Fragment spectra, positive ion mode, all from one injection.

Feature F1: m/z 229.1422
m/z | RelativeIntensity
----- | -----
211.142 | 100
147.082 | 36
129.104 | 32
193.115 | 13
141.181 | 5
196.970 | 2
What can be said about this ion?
Ion formula probably C12H21O4+. A better scan would help confirm this. Much of the strong signal is not assigned to this ion. RT 0.1 min.

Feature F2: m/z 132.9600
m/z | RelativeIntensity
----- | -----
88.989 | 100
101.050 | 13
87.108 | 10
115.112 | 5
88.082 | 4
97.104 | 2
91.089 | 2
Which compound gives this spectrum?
Reads as inorganic or metal-containing ion. A better scan would help confirm this. RT 0.2 min.

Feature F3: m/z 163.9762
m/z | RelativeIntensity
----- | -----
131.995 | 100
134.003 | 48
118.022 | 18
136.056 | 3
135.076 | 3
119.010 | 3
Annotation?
Reads as inorganic or metal-containing ion. A better scan would help confirm this. RT 0.4 min.

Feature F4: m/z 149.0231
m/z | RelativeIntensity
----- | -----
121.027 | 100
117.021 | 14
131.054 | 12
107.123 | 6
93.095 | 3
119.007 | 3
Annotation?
Ion formula probably C8H5O3+. A better scan would help confirm this. RT 0.6 min.
Annotated peaks: 121.027 C7H5O2+ (CO lost)

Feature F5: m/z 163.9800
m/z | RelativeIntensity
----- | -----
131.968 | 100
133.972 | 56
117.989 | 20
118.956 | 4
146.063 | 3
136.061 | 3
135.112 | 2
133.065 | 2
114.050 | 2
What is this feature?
Reads as inorganic or metal-containing ion. A better scan would help confirm this. RT 0.6 min.

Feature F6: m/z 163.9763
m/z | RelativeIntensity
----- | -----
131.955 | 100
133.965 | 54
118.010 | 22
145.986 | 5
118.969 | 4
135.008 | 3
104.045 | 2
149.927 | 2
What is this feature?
Reads as inorganic or metal-containing ion. A better scan would help confirm this. RT 0.9 min.

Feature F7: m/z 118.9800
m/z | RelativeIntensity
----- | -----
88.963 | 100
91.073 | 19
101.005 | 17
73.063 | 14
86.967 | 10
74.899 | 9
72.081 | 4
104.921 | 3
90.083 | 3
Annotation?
Reads as inorganic or metal-containing ion. A better scan would help confirm this. RT 1.1 min.

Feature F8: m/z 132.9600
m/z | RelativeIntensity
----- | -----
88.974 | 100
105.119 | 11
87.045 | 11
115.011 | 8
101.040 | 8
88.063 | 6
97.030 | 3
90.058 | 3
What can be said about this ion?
Reads as inorganic or metal-containing ion. A better scan would help confirm this. RT 1.1 min.

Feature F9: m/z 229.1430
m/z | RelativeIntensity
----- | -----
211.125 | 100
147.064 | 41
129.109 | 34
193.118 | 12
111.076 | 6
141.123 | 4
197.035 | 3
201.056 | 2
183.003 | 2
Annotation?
Ion formula probably C12H21O4+. A better scan would help confirm this. Much of the strong signal is not assigned to this ion. RT 1.2 min.

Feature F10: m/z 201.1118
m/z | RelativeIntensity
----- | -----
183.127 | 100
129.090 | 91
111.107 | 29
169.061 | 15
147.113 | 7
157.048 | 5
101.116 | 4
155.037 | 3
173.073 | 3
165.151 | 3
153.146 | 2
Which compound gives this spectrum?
Ion formula probably C10H17O4+. A better scan would help confirm this. Much of the strong signal is not assigned to this ion. RT 1.2 min.

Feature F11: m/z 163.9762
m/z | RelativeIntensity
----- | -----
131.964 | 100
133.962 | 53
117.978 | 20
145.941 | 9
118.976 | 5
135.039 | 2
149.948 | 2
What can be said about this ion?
Reads as inorganic or metal-containing ion. A better scan would help confirm this. RT 1.3 min.

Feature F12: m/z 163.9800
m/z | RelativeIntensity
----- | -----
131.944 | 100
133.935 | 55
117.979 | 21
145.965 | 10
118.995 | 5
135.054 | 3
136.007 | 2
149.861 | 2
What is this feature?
Reads as inorganic or metal-containing ion. A better scan would help confirm this. RT 1.5 min.

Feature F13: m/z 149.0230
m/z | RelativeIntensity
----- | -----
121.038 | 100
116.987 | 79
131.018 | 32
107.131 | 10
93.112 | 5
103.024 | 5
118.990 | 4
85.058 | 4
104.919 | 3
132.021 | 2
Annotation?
Ion formula probably C8H5O3+. A better scan would help confirm this. Much of the strong signal is not assigned to this ion. RT 1.5 min.

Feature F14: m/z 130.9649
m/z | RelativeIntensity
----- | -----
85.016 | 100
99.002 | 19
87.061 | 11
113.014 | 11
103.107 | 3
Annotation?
Reads as inorganic or metal-containing ion. A better scan would help confirm this. RT 1.5 min.

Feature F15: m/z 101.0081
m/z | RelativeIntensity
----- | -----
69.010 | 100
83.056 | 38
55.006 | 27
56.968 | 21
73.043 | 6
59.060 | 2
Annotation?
Reads as inorganic or metal-containing ion. A better scan would help confirm this. RT 1.5 min.

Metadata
Species: Homo sapiens
Instrument: LTQ Orbitrap Velos (Thermo Scientific)
Material: maternal plasma
Study: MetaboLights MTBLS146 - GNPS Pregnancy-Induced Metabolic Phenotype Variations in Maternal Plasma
Keywords: Homo sapiens
